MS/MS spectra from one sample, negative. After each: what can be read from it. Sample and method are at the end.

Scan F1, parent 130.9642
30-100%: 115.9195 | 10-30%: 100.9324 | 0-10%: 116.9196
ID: Reads as inorganic or metal-containing ion. The spectrum may be mixed. Retention time: 714 s. Energy setting: 40.

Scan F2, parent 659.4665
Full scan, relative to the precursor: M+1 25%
30-100%: 253.2171 [C16H29O2-], 255.2316 [C16H31O2-] | 10-30%: 78.9576 [O3P-], 174.9549, 659.4673 [C36H68O8P- (precursor)] | 0-10%: 110.9747, 133.1348, 146.9603, 295.2617 [C19H35O2-], 372.1501, 523.3074, 603.3237
ID: Ion C36H68O8P-, likely [M-H]- of C36H69O8P; structure open. Likely class: Glycerophospholipids. Retention time: 716 s. Energy setting: 40.
Ranked candidates for C36H69O8P [M-H]-: CCCCC=CCCCCCCCCCC(=O)OC(COC(=O)CCCCCCCCCCCCCCC)COP(=O)(O)OC (0.29); not listed (0.71)

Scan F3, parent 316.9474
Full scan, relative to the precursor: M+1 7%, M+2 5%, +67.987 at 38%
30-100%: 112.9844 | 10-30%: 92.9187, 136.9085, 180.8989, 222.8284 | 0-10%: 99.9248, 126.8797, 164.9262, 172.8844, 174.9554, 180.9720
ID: Reads as inorganic or metal-containing ion. Retention time: 715 s. Energy setting: 40.

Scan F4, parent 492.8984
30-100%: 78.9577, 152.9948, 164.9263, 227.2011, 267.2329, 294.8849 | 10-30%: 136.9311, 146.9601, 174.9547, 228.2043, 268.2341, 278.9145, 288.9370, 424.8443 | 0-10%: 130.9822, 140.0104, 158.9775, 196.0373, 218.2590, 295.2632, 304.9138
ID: Reads as inorganic or metal-containing ion. This scan alone may not settle the call. The spectrum may be mixed. Retention time: 714 s. Energy setting: 40.

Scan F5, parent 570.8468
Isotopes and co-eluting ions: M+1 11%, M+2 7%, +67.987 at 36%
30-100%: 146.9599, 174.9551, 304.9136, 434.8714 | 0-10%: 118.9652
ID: Reads as inorganic or metal-containing ion. Retention time: 717 s. Energy setting: 40.

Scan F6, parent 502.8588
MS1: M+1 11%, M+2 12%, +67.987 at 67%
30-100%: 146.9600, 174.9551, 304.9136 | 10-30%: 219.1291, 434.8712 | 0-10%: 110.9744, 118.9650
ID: Reads as inorganic or metal-containing ion. Retention time: 718 s. Energy setting: 40.

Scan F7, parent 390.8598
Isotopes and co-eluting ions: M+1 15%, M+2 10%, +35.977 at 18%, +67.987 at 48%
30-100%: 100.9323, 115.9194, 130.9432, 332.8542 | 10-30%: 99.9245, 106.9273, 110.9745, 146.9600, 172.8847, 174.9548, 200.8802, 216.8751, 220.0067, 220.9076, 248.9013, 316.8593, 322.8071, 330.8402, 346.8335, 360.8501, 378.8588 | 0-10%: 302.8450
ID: Reads as inorganic or metal-containing ion. Retention time: 718 s. Energy setting: 40.

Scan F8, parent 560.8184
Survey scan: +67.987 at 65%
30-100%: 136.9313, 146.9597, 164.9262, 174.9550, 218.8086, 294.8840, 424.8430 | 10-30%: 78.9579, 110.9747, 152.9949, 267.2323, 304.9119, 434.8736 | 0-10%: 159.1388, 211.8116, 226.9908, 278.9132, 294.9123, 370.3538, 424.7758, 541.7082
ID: Reads as inorganic or metal-containing ion. Retention time: 718 s. Energy setting: 40.

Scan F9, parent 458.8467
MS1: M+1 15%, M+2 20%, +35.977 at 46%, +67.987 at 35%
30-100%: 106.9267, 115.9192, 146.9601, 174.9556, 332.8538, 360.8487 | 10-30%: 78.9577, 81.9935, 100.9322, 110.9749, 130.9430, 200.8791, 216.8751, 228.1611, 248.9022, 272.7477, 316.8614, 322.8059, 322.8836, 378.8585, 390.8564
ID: Reads as inorganic or metal-containing ion. Retention time: 716 s. Energy setting: 40.

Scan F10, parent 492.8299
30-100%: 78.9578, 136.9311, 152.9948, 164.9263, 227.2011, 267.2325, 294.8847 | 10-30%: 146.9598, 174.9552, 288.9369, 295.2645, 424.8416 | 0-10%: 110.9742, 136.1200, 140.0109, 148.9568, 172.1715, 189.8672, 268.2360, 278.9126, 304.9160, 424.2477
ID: Reads as inorganic or metal-containing ion. The spectrum may be mixed. Retention time: 716 s. Energy setting: 40.

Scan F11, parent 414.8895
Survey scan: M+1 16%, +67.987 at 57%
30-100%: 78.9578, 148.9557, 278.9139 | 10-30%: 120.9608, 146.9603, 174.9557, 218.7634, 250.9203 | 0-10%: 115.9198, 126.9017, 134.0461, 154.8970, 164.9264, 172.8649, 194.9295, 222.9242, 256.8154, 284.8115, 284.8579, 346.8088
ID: Reads as inorganic or metal-containing ion. Retention time: 714 s. Energy setting: 40.

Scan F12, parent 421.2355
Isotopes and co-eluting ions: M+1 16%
30-100%: 78.9577 [O3P-], 152.9947 [C3H6O5P-], 164.9266, 253.2169 [C16H29O2-], 421.2367 [C20H38O7P- (precursor)] | 10-30%: 110.9748, 136.9316, 146.9602, 154.8979, 174.9556, 284.8568, 294.8847 | 0-10%: 110.9841 [CH4O4P-], 115.9194, 126.9028, 148.9563, 200.8812, 217.8695, 254.2194, 290.8469, 304.9163, 340.8855
ID: Likely the lipid LPA 17:1 (C20H39O7P, [M-H]-). Retention time: 719 s. Energy setting: 40.

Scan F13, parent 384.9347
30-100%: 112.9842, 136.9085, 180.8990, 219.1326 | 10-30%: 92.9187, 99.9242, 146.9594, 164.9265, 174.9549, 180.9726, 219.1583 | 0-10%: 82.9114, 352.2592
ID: Reads as inorganic or metal-containing ion. The spectrum may be mixed. Retention time: 714 s. Energy setting: 40.

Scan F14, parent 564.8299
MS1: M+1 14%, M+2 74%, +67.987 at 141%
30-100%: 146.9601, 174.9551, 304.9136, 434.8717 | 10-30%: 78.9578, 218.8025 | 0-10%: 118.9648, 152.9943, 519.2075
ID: Reads as inorganic or metal-containing ion. Retention time: 714 s. Energy setting: 40.

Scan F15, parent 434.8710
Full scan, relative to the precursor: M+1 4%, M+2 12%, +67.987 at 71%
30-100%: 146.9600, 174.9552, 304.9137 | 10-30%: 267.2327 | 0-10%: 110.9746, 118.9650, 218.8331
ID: Reads as inorganic or metal-containing ion. Retention time: 719 s. Energy setting: 40.

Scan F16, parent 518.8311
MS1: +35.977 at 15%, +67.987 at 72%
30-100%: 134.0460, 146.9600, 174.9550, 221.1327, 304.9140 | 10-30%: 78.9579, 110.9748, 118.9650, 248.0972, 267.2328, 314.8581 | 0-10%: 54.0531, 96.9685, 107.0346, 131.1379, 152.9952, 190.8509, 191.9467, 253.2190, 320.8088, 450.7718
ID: Reads as inorganic or metal-containing ion. This scan alone may not settle the call. Retention time: 717 s. Energy setting: 40.

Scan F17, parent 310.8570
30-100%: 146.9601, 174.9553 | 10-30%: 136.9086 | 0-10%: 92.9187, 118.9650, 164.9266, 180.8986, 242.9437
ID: Reads as inorganic or metal-containing ion. The spectrum may be mixed. Retention time: 716 s. Energy setting: 40.

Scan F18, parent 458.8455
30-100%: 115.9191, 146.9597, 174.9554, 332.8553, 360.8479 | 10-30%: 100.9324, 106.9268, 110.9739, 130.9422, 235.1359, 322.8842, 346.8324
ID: Reads as inorganic or metal-containing ion. The spectrum may be mixed. Retention time: 717 s. Energy setting: 40.

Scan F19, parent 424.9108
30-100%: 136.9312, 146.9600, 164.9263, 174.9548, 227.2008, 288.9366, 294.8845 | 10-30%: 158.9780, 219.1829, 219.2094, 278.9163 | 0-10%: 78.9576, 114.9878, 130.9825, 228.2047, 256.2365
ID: Reads as inorganic or metal-containing ion. The spectrum may be mixed. Retention time: 714 s. Energy setting: 40.

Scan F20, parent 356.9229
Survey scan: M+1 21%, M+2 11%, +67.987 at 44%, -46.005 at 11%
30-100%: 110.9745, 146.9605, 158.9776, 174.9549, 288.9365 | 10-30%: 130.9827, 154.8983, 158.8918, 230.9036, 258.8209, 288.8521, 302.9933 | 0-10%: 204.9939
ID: Reads as inorganic or metal-containing ion. Retention time: 718 s. Energy setting: 40.

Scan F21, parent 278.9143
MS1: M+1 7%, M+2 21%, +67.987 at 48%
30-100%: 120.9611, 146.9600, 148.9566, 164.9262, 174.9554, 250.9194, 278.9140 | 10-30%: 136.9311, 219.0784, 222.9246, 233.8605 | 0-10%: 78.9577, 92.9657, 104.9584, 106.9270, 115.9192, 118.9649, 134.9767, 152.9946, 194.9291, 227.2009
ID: Reads as inorganic or metal-containing ion. Retention time: 714 s. Energy setting: 40.

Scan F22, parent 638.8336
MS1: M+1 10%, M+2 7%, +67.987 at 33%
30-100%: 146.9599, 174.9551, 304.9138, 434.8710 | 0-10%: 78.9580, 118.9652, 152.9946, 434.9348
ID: Reads as inorganic or metal-containing ion. Retention time: 716 s. Energy setting: 40.

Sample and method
Organism: Edwardsiella tarda
Acquired on: Agilent 6470A
Strain: ATCC 15947
Treatment: exogenous L-arginine
Medium: M9 minimal medium
Material: Bacterial cells
Time: 5 h
Run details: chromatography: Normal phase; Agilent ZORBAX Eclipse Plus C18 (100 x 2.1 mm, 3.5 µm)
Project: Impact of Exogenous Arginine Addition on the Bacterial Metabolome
